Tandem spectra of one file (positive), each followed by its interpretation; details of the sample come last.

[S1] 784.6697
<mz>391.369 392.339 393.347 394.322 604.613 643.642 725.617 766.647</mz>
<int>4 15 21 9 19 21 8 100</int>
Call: Ion formula probably C46H90NO8+. A better scan would help confirm this. Retention time: 23.7 min.

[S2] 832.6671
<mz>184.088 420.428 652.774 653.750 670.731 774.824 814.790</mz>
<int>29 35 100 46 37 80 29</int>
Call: Ion formula probably C48H91NNaO8+. Another ion of the same compound would help confirm this. Retention time: 23.6 min.

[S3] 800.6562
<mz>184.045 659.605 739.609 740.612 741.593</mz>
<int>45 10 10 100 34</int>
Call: Ion formula probably C46H91NO7P+. A better scan would help confirm this. Retention time: 24.0 min.

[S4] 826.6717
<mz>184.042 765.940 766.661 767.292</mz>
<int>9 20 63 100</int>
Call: Ion formula probably C48H93NO7P+. Some main peaks are unassigned, so the spectrum may be mixed. Retention time: 24.0 min.

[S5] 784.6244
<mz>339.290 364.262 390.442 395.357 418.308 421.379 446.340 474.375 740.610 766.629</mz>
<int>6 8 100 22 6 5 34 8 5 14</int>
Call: The ion is C45H87NO7P+. A better scan would help confirm this. Some main peaks are unassigned, so the spectrum may be mixed. Retention time: 24.1 min.

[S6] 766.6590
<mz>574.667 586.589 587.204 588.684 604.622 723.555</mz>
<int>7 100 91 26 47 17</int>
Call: Ion formula probably C46H88NO7+. A better scan would help confirm this. Retention time: 23.7 min.

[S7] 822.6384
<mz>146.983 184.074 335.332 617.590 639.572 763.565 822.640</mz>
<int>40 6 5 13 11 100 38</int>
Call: Ion C46H90NNaO7P+, likely [M+Na]+ of C46H90NO7P; structure open. Retention time: 24.0 min.
Assigned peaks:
  822.640 = precursor
  763.565 = C43H81NaO7P+ (loss of C3H9N)
  639.572 = C41H76NaO3+
  617.590 = C41H77O3+
  335.332 = C23H43O+
  146.983 = C2H5NaO4P+

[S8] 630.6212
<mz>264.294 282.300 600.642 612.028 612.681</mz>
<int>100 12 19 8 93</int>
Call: The ion is C42H80NO2+. A better scan would help confirm this. Some main peaks are unassigned, so the spectrum may be mixed. Retention time: 23.7 min.

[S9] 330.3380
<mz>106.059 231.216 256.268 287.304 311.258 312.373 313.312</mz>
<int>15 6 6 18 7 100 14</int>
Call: Ion formula probably C20H44NO2+. Some main peaks are unassigned, so the spectrum may be mixed. Retention time: 23.8 min.

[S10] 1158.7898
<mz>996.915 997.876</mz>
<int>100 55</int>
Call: Ion formula probably C60H113NNaO18+. Another ion of the same compound would help confirm this. Retention time: 23.9 min.

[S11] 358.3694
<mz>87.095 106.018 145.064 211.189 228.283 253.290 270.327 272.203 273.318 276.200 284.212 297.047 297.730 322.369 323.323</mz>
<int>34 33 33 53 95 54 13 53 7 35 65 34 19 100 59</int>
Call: Ion formula probably C22H48NO2+. Some main peaks are unassigned, so the spectrum may be mixed. Retention time: 23.8 min.

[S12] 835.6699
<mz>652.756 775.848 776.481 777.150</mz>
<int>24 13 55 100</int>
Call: The ion is C47H93N2NaO6P+. A better scan would help confirm this. Some main peaks are unassigned, so the spectrum may be mixed. Retention time: 23.4 min.

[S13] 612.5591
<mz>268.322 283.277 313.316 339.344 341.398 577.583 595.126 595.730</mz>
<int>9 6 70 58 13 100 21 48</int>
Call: The ion is C37H74NO5+. A better scan would help confirm this. Some main peaks are unassigned, so the spectrum may be mixed. Retention time: 23.6 min.

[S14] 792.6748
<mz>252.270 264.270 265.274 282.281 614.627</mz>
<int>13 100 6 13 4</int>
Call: Probably HexCer 42:2;O2, C48H91NO8, as [M+H-H2O]+. Retention time: 23.6 min.
Assigned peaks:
  614.627 = C42H80NO+
  282.281 = C18H36NO+
  264.270 = C18H34N+
  252.270 = C17H34N+

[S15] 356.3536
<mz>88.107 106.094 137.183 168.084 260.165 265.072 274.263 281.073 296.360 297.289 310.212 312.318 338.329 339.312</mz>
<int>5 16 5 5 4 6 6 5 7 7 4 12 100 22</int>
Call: The ion is C22H46NO2+. A better scan would help confirm this. Some main peaks are unassigned, so the spectrum may be mixed. Retention time: 24.0 min.

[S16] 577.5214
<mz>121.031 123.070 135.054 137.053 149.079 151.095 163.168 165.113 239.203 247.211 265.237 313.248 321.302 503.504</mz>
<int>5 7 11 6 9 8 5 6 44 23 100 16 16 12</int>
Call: The ion is C37H69O4+. A better scan would help confirm this. Some main peaks are unassigned, so the spectrum may be mixed. Retention time: 23.4 min.

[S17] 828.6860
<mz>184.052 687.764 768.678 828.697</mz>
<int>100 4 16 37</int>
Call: Ion C48H95NO7P+, likely [M+H]+ of C48H94NO7P; structure open. A better scan would help confirm this. Retention time: 24.1 min.

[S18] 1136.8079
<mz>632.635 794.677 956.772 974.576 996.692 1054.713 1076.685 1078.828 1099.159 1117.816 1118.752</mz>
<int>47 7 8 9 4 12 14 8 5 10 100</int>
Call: Ion formula probably C60H114NO18+. Retention time: 23.9 min.

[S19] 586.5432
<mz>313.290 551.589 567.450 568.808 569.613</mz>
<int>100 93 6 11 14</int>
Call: The ion is C35H72NO5+. A better scan would help confirm this. Some main peaks are unassigned, so the spectrum may be mixed. Retention time: 23.4 min.

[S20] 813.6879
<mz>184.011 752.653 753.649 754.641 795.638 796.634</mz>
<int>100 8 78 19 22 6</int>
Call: Ion formula probably C47H94N2O6P+. A better scan would help confirm this. Retention time: 23.8 min.

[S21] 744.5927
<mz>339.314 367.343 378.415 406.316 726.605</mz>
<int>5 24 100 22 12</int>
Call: The ion is C42H83NO7P+. A better scan would help confirm this. Some main peaks are unassigned, so the spectrum may be mixed. Retention time: 23.5 min.

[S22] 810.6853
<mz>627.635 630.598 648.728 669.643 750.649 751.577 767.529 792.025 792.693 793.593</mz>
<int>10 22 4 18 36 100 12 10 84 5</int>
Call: Ion formula probably C48H92NO8+. A better scan would help confirm this. Some main peaks are unassigned, so the spectrum may be mixed. Retention time: 23.8 min.

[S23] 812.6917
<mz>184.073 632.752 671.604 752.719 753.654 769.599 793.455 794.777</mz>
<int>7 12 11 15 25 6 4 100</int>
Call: Ion formula probably C48H92NO8+. What was isolated is the M+2 isotope of that ion. Retention time: 23.7 min.

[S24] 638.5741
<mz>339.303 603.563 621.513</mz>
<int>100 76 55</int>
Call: The ion is C39H76NO5+. A better scan would help confirm this. Retention time: 23.5 min.

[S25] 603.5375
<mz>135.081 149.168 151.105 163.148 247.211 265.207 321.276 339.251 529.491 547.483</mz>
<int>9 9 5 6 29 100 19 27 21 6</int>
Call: Ion formula probably C39H71O4+. A better scan would help confirm this. Some main peaks are unassigned, so the spectrum may be mixed. Retention time: 23.5 min.

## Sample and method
Organism: Homo sapiens
MS platform: LTQ Orbitrap Velos
This injection: time: 48 h; material: cells; treatment: viral protein NSP6 plasmid; strain: HEK293T
Dataset: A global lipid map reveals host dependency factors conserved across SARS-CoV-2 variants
